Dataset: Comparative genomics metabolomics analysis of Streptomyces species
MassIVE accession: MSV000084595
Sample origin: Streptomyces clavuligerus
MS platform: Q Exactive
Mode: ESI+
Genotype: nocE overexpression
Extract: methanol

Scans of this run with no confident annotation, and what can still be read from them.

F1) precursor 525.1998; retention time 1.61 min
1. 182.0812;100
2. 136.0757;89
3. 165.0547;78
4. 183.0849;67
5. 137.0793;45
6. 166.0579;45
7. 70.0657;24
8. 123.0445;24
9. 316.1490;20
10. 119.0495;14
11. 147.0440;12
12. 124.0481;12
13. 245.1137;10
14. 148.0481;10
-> Fragments with one fitting formula: 136.0757 C8H10NO+, 123.0445 C7H7O2+, 70.0657 C4H8N+. Possible markers: 136.0757 (tyrosine immonium), 70.0657 (proline immonium).

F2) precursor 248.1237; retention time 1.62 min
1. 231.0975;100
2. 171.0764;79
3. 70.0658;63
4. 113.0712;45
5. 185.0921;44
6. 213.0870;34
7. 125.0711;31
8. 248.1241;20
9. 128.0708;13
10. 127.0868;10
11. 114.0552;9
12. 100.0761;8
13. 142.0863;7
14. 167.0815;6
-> Tentatively CC(NC(CCCNC(N)=O)C(=O)O)C(=O)O or a related isomer (C9H17N3O5, [M+H]+). Class: Carboxylic acids and derivatives.
Peak assignments: 248.1241 C9H18N3O5+ precursor; 231.0975 C9H15N2O5+ loss of NH3; 213.0870 C9H13N2O4+ loss of H2O + NH3; 185.0921 C8H13N2O3+ loss of CH5NO2; 171.0764 C7H11N2O3+ loss of C2H7NO2; 167.0815 C8H11N2O2+ loss of CH7NO3; 142.0863 C7H12NO2+; 128.0708 C6H10NO2+; 127.0868 C6H11N2O+; 125.0711 C6H9N2O+; 114.0552 C5H8NO2+; 113.0712 C5H9N2O+; 100.0761 C5H10NO+; 70.0658 C4H8N+

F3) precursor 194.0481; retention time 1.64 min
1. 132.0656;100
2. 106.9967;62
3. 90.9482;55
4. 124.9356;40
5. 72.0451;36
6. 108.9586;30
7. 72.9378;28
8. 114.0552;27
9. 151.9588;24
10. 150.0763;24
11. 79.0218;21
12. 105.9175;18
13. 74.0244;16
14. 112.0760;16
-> Fragments with one fitting formula: 132.0656 C5H10NO3+, 114.0552 C5H8NO2+, 112.0760 C6H10NO+.

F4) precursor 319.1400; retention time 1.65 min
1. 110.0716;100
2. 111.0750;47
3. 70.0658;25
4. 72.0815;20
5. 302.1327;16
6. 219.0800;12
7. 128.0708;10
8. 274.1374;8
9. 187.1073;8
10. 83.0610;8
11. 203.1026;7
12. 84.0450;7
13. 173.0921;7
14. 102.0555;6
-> Tentatively histidyltyrosine, NC(Cc1cnc[nH]1)C(=O)NC(Cc1ccc(O)cc1)C(=O)O or a related isomer (C15H18N4O4, [M+H]+). Class: Carboxylic acids and derivatives.
Peak assignments: 219.0800 C14H9N3+•; 203.1026 C8H15N2O4+; 187.1073 C8H15N2O3+; 173.0921 C7H13N2O3+; 128.0708 C6H10NO2+; 110.0716 C5H8N3+; 102.0555 C4H8NO2+; 84.0450 C4H6NO+; 83.0610 C4H7N2+; 72.0815 C4H10N+; 70.0658 C4H8N+

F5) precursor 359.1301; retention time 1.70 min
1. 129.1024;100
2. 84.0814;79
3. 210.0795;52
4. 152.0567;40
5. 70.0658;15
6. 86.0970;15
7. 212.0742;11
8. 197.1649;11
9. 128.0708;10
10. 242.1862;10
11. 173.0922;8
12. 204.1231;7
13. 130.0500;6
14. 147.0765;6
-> Fragments with one fitting formula: 147.0765 C5H11N2O3+, 130.0500 C5H8NO3+, 129.1024 C6H13N2O+, 128.0708 C6H10NO2+, 86.0970 C5H12N+, 84.0814 C5H10N+. Possible markers: 84.0814 (lysine or pipecolate immonium). Formula candidates: C12H27N2O6S2+ (82% of fragment height).

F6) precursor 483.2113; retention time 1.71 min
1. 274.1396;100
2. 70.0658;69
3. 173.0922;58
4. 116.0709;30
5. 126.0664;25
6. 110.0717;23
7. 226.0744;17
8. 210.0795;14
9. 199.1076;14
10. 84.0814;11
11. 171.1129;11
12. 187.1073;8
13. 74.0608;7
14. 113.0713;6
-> Fragments with one fitting formula: 173.0922 C7H13N2O3+, 171.1129 C8H15N2O2+, 126.0664 C5H8N3O+, 116.0709 C5H10NO2+, 113.0713 C5H9N2O+, 110.0717 C5H8N3+. Possible markers: 110.0717 (histidine immonium).

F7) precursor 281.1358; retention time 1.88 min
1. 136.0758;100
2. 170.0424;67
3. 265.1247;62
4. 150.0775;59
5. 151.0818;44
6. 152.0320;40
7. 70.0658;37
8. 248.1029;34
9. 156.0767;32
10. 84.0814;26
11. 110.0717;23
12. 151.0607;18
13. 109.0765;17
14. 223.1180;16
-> Fragments with one fitting formula: 156.0767 C6H10N3O2+, 151.0607 C5H11O5+, 150.0775 C6H8N5+, 136.0758 C8H10NO+, 110.0717 C5H8N3+, 109.0765 C6H9N2+. Possible markers: 136.0758 (tyrosine immonium), 110.0717 (histidine immonium).

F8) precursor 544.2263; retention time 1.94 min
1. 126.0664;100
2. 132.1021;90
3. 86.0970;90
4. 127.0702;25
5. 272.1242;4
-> Fragments with one fitting formula: 132.1021 C6H14NO2+, 126.0664 C5H8N3O+, 86.0970 C5H12N+. Possible markers: 86.0970 (leucine or isoleucine immonium). Formula candidates: C25H35N3NaO9+ (87% of fragment height).
